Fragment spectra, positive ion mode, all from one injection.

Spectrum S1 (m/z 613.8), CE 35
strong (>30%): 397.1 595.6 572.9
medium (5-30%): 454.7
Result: Reads as inorganic or metal-containing ion. Estimated probability 0.65. Observed at 21.6 min.

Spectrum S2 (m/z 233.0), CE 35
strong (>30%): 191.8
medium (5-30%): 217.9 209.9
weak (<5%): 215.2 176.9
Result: Reads as inorganic or metal-containing ion. Estimated probability 0.65. Observed at 21.2 min.

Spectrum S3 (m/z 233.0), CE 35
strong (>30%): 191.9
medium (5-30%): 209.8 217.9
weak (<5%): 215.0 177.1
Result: Reads as inorganic or metal-containing ion. Estimated probability 0.65. The spectrum may be mixed. Observed at 21.6 min.

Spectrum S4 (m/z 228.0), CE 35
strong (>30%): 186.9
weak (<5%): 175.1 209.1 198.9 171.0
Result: Reads as inorganic or metal-containing ion. Estimated probability 0.65. Observed at 21.7 min.

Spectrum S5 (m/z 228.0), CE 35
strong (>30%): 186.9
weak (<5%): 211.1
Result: Reads as inorganic or metal-containing ion. Estimated probability 0.65. Observed at 21.7 min.

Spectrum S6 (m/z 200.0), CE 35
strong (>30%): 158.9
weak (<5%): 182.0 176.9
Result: Reads as inorganic or metal-containing ion. Estimated probability 0.65. Observed at 21.1 min.

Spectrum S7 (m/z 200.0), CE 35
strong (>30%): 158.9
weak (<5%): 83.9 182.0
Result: Reads as inorganic or metal-containing ion. Estimated probability 0.65. The spectrum may be mixed. Observed at 21.1 min.

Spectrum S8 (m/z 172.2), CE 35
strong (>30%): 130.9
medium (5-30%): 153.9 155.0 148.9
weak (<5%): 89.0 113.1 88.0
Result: Tentative composition C10H22NO+. Observed at 21.4 min.

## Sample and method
Instrument: LTQ-FT (Thermo Fisher Scientific)
Sample metadata: blank or medium control
Dataset: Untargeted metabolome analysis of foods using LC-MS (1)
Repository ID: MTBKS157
